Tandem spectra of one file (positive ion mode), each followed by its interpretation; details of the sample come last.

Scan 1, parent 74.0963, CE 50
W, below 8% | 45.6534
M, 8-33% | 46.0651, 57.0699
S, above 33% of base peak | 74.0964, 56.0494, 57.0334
Ion C4H12N+, likely [M+H]+ of C4H11N; structure open. The spectrum may be mixed. RT = 0.5 min

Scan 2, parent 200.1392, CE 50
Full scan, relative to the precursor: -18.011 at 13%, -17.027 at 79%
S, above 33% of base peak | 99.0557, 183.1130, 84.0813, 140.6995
Ion formula C9H18N3O2+; adduct and structure open. RT = 0.5 min.
Ranked candidates for C9H17N3O2 [M+H]+: 3-(4-aminobutyl)-6-methylpiperazine-2,5-dione, CC1NC(=O)C(CCCCN)NC1=O 0.10; other 0.90
Peak assignments: 183.1130 = C9H15N2O2+ loss of NH3; 99.0557 = C4H7N2O+; 84.0813 = C5H10N+

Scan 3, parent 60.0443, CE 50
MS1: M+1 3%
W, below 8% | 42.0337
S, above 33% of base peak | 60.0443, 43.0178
Ion formula C2H6NO+; adduct and structure open. RT = 0.5 min.
Peak assignments: 60.0443 = C2H6NO+ precursor; 43.0178 = C2H3O+ loss of NH3; 42.0337 = C2H4N+ loss of H2O

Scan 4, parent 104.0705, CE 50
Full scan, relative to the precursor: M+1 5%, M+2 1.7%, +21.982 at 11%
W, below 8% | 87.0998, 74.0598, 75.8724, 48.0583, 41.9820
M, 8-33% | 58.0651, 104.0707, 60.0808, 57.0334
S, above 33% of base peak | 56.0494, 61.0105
Ion C4H10NO2+, likely [M+H]+ of C4H9NO2; structure open. RT = 0.5 min.
Ranked candidates for C4H9NO2 [M+H]+: (3-aminooxetan-3-yl)methanol, NC1(CO)COC1 0.11; other 0.89
Peak assignments: 104.0707 = C4H10NO2+ precursor; 74.0598 = C3H8NO+ loss of CH2O; 60.0808 = C3H10N+ loss of CO2; 58.0651 = C3H8N+ loss of CH2O2; 57.0334 = C3H5O+ loss of CH5NO; 56.0494 = C3H6N+ loss of CH4O2

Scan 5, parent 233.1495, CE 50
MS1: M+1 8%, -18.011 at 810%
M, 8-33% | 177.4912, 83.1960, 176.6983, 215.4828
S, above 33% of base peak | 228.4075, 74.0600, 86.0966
Ion C10H21N2O4+, likely [M+H]+ of C10H20N2O4; structure open. Some main peaks are unassigned, so the spectrum may be mixed. RT = 0.5 min

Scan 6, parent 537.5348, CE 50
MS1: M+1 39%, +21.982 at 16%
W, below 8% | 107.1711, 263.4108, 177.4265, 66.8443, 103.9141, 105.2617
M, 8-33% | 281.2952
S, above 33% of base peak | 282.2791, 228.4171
Ion formula C34H69N2O2+; adduct and structure open. RT = 0.5 min.
Ranked candidates for C34H68N2O2 [M+H]+: N-[2-(hexadecanoylamino)ethyl]hexadecanamide, CCCCCCCCCCCCCCCC(=O)NCCNC(=O)CCCCCCCCCCCCCCC 0.19; 2-hexyl-N-[2-(2-hexyldecanoylamino)ethyl]decanamide, CCCCCCCCC(CCCCCC)C(=O)NCCNC(=O)C(CCCCCC)CCCCCCCC 0.05; other 0.76
Peak assignments: 282.2791 = C18H36NO+; 281.2952 = C18H37N2+

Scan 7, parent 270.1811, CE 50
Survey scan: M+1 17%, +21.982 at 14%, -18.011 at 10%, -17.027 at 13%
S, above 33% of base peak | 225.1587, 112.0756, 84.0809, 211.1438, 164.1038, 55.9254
Ion formula C13H24N3O3+; adduct and structure open. This scan alone may not settle the call. RT = 0.5 min.
Peak assignments: 225.1587 = C12H21N2O2+ loss of CH3NO; 211.1438 = C11H19N2O2+ loss of C2H5NO; 164.1038 = C5H14N3O3+; 112.0756 = C6H10NO+; 84.0809 = C5H10N+

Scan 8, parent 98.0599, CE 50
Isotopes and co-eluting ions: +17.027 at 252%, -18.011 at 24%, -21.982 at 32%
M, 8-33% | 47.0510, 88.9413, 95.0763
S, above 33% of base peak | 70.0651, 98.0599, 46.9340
Ion formula C5H8NO+; adduct and structure open. RT = 0.5 min

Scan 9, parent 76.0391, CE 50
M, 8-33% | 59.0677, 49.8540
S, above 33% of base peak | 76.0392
Best ion formula, uncertain: C2H6NO2+. This scan alone may not settle the call. RT = 0.5 min

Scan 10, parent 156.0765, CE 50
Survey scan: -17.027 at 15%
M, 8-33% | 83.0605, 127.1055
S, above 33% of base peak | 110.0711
Ion C6H10N3O2+, likely [M+H]+ of C6H9N3O2; structure open. RT = 0.5 min.
Ranked candidates for C6H9N3O2 [M+H]+: histidine, NC(Cc1c[nH]cn1)C(=O)O 0.34; other 0.66
Peak assignments: 110.0711 = C5H8N3+ loss of CH2O2; 83.0605 = C4H7N2+ loss of C2H3NO2

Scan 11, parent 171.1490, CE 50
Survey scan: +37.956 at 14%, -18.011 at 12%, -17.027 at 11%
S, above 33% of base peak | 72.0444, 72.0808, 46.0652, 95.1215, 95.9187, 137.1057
Ion C9H19N2O+, likely [M+H]+ of C9H18N2O; structure open. RT = 0.5 min.
Ranked candidates for C9H18N2O [M+H]+: CC(C)C(N)C(=O)N1CCCC1 0.11; other 0.89
Peak assignments: 72.0808 = C4H10N+ loss of C5H9NO; 72.0444 = C3H6NO+ loss of C6H13N; 46.0652 = C2H8N+

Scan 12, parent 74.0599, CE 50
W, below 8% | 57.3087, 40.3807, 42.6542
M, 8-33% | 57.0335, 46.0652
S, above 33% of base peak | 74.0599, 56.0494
Ion C3H8NO+, likely [M+H]+ of C3H7NO; structure open. The spectrum may be mixed. RT = 0.5 min.
Ranked candidates for C3H7NO [M+H]+: Aminoacetone, CC(=O)CN 0.39; Propanamide, CCC(N)=O 0.09; 2-aminoprop-2-en-1-ol, C=C(N)CO 0.03; other 0.49
Peak assignments: 74.0599 = C3H8NO+ precursor; 57.0335 = C3H5O+ loss of NH3; 56.0494 = C3H6N+ loss of H2O; 46.0652 = C2H8N+ loss of CO

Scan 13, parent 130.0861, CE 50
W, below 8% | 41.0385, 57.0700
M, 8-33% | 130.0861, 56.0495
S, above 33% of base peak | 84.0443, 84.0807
Tentatively Pipecolic acid, O=C(O)C1CCCCN1 (C6H11NO2, [M+H]+). The spectrum may be mixed. RT = 0.5 min.
Ranked candidates for C6H11NO2 [M+H]+: Pipecolic acid, O=C(O)C1CCCCN1 0.70; other 0.30
Peak assignments: 130.0861 = C6H12NO2+ precursor; 84.0807 = C5H10N+ loss of CH2O2; 84.0443 = C4H6NO+ loss of C2H6O; 56.0495 = C3H6N+ loss of C3H6O2; 41.0385 = C3H5+ loss of C3H7NO2

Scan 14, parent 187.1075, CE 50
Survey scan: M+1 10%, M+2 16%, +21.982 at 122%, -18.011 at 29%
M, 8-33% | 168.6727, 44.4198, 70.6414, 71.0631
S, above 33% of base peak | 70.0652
Ion C8H15N2O3+, likely [M+H]+ of C8H14N2O3; structure open. Class: Carboxylic acids and derivatives. This scan alone may not settle the call. RT = 0.5 min.
Ranked candidates for C8H14N2O3 [M+H]+: Alanyl-proline, CC(N)C(=O)N1CCCC1C(=O)O 0.14; H-pro-ala-oh, CC(NC(=O)C1CCCN1)C(=O)O 0.05; other 0.81
Peak assignments: 70.0652 = C4H8N+

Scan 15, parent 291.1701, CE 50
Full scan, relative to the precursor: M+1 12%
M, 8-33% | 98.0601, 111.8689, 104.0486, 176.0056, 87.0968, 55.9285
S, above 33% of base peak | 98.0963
Ion C16H23N2O3+, likely [M+H]+ of C16H22N2O3; structure open. RT = 0.5 min.
Ranked candidates for C16H22N2O3 [M+H]+: ethyl piperidinoacetylaminobenzoate, CCOC(=O)c1ccc(NC(=O)CN2CCCCC2)cc1 0.49; other 0.51
Peak assignments: 104.0486 = C7H6N+; 98.0963 = C6H12N+; 98.0601 = C5H8NO+

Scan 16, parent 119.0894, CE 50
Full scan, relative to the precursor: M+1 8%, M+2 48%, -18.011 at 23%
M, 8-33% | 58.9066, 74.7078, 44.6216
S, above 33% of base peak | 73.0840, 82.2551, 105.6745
Ion formula C5H12NO2+; adduct and structure open. The selected precursor is its M+1 isotope peak. RT = 0.5 min

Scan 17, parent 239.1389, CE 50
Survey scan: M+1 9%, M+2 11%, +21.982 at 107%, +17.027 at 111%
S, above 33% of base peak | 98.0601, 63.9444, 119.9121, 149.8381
Best ion formula, uncertain: C12H19N2O3+. Some main peaks are unassigned, so the spectrum may be mixed. RT = 0.5 min

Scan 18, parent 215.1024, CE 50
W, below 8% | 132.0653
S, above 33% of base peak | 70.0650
Ion C9H15N2O4+, likely [M+H]+ of C9H14N2O4; structure open. The spectrum may be mixed. RT = 0.5 min.
Peak assignments: 70.0650 = C4H8N+

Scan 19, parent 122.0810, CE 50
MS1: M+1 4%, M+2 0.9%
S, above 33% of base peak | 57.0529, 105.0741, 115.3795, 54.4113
Best ion formula, uncertain: C4H12NO3+. Some main peaks are unassigned, so the spectrum may be mixed. RT = 0.6 min

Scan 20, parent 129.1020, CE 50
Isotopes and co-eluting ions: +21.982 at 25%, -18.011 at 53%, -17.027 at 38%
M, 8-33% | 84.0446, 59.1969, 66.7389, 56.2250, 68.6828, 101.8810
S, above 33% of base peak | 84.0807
Ion C6H13N2O+, likely [M+H]+ of C6H12N2O; structure open. RT = 0.6 min.
Ranked candidates for C6H12N2O [M+H]+: NC1CCCCNC1=O 0.18; other 0.82
Peak assignments: 84.0807 = C5H10N+ loss of CH3NO; 84.0446 = C4H6NO+ loss of C2H7N

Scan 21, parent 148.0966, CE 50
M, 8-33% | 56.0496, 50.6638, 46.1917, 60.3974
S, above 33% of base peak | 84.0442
Ion formula C6H14NO3+; adduct and structure open. The spectrum may be mixed. RT = 0.6 min.
Peak assignments: 84.0442 = C4H6NO+ loss of C2H8O2; 56.0496 = C3H6N+ loss of C3H8O3

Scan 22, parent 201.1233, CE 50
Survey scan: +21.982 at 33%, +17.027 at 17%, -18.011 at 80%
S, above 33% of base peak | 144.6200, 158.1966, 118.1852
Ion formula C9H17N2O3+; adduct and structure open. This scan alone may not settle the call. Some main peaks are unassigned, so the spectrum may be mixed. RT = 0.6 min

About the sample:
Organism or sample type: Escherichia coli
Acquired on: Thermo Orbitrap Exploris 240
Strain: clinical isolate
Time: 2 h
Material: culture supernatant
Treatment: untreated growth control
Sample: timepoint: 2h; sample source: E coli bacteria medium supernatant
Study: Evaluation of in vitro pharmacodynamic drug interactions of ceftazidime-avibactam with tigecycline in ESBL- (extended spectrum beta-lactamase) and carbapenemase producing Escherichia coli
